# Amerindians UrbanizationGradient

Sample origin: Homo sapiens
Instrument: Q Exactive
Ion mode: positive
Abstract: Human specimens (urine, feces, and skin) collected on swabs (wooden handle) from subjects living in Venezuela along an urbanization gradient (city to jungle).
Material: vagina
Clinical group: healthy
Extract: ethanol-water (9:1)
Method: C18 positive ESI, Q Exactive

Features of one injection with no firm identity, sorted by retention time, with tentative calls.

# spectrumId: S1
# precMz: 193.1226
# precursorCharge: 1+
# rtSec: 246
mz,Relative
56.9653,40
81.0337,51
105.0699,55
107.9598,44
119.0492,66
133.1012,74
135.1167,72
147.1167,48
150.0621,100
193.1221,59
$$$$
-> The ion is C12H17O2+.
Assigned peaks: 193.1221: precursor; 147.1167: C11H15+ (CH2O2 lost); 135.1167: C10H15+ (C2H2O2 lost); 119.0492: C8H7O+ (C4H10O lost); 105.0699: C8H9+ (C4H8O2 lost); 81.0337: C5H5O+

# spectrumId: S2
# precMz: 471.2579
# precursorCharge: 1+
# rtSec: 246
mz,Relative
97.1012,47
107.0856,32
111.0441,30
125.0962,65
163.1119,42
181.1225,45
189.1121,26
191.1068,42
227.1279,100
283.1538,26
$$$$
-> Tentative composition C24H39O9+.
Assigned peaks: 283.1538: C15H23O5+; 227.1279: C12H19O4+; 191.1068: C12H15O2+; 189.1121: C9H17O4+; 181.1225: C11H17O2+; 163.1119: C11H15O+; 111.0441: C6H7O2+; 107.0856: C8H11+; 97.1012: C7H13+

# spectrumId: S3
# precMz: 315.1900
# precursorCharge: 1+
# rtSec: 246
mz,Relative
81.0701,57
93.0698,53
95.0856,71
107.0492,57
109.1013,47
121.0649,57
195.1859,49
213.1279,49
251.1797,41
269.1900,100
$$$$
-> Small ions: 109.1013 C8H13+, 95.0856 C7H11+, 93.0698 C7H9+, 81.0701 C6H9+.

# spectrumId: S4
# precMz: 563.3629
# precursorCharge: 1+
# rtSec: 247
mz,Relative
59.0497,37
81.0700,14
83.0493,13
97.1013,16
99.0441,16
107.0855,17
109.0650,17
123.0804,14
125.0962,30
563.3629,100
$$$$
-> Small ions: 107.0855 C8H11+, 97.1013 C7H13+, 81.0700 C6H9+, 59.0497 C3H7O+.

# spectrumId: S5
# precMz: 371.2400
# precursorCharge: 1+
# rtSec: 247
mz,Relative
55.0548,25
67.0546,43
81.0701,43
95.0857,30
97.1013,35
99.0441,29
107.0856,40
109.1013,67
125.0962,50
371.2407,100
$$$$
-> Ion C18H36NaO6+, likely [M+Na]+ of C18H36O6; structure open. Another ion of the same compound would help confirm this.
Assigned peaks: 371.2407: precursor; 109.1013: C8H13+; 107.0856: C8H11+; 99.0441: C5H7O2+; 97.1013: C7H13+; 95.0857: C7H11+; 81.0701: C6H9+; 67.0546: C5H7+; 55.0548: C4H7+

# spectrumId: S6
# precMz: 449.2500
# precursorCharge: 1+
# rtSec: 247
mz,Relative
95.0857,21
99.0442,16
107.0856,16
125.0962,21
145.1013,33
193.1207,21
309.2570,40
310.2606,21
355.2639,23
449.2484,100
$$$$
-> Ion C23H38NaO7+, likely [M+Na]+ of C23H38O7; structure open. This scan alone may not settle the call.
Assigned peaks: 449.2484: precursor; 193.1207: C10H18NaO2+; 145.1013: C11H13+; 107.0856: C8H11+; 99.0442: C5H7O2+; 95.0857: C7H11+

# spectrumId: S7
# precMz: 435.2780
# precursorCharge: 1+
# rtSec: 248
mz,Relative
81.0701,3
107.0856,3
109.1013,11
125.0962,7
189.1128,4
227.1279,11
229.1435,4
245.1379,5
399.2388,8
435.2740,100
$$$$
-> Small ions: 109.1013 C8H13+, 107.0856 C8H11+, 81.0701 C6H9+.

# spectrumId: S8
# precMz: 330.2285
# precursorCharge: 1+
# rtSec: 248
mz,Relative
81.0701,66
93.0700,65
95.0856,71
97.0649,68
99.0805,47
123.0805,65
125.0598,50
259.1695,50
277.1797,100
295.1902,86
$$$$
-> Tentative composition C17H32NO5+. Another ion of the same compound would help confirm this.
Assigned peaks: 295.1902: C17H27O4+ (H2O + NH3 lost); 277.1797: C17H25O3+ (2 H2O + NH3 lost); 259.1695: C17H23O2+ (H9NO3 lost); 125.0598: C7H9O2+; 99.0805: C6H11O+; 97.0649: C6H9O+; 95.0856: C7H11+; 93.0700: C7H9+; 81.0701: C6H9+

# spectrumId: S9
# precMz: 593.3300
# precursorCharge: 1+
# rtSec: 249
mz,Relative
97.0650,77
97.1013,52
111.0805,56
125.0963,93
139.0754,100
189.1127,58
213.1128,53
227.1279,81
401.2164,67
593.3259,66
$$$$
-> Small ions: 97.1013 C7H13+, 97.0650 C6H9O+. Ranked ion formulas (unconfirmed): C32H49O10+ (score 0.25, explains 100%).

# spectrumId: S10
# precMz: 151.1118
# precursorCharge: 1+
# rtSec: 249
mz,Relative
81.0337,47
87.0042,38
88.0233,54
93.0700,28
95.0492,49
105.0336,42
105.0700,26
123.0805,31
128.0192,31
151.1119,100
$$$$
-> The ion is C10H15O+.
Assigned peaks: 151.1119: precursor; 105.0700: C8H9+ (C2H6O lost); 95.0492: C6H7O+ (C4H8 lost); 93.0700: C7H9+ (C3H6O lost); 81.0337: C5H5O+ (C5H10 lost)

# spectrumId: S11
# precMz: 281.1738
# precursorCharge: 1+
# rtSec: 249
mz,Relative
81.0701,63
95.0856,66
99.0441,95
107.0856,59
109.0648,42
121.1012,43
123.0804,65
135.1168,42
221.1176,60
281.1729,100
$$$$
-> Losses from the precursor: C6H10O4 to 135.1168. Ranked ion formulas (unconfirmed): C16H25O4+ (score 0.89, explains 95%). The first would be C16H24O4 as [M+H]+. Assuming C16H25O4+: peaks explained: 221.1176 C13H17O3+, 135.1168 C10H15+, 109.0648 C7H9O+, 107.0856 C8H11+, 99.0441 C5H7O2+, 95.0856 C7H11+, 81.0701 C6H9+.

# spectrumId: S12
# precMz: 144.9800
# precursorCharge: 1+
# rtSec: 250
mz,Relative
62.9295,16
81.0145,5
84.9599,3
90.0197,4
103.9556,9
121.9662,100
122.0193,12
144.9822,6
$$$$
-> Reads as inorganic or metal-containing ion.

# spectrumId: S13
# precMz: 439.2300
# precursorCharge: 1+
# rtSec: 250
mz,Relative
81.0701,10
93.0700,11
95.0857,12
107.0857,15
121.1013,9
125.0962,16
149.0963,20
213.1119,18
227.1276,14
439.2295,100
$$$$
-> Ion C21H36NaO8+, likely [M+Na]+ of C21H36O8; structure open. This scan alone may not settle the call.
Assigned peaks: 439.2295: precursor; 227.1276: C12H19O4+; 213.1119: C11H17O4+; 149.0963: C10H13O+; 107.0857: C8H11+; 95.0857: C7H11+; 93.0700: C7H9+; 81.0701: C6H9+

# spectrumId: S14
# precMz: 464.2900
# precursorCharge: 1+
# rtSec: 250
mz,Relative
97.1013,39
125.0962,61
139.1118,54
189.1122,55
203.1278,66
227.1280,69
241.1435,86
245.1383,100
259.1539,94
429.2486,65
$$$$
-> Small ions: 97.1013 C7H13+.

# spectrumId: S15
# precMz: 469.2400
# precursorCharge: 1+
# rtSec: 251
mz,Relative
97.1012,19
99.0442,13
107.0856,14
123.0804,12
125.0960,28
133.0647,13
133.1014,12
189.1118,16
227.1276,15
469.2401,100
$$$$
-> Ion C22H38NaO9+, likely [M+Na]+ of C22H38O9; structure open. This scan alone may not settle the call.
Assigned peaks: 469.2401: precursor; 227.1276: C12H19O4+; 189.1118: C9H17O4+; 133.0647: C9H9O+; 107.0856: C8H11+; 99.0442: C5H7O2+; 97.1012: C7H13+
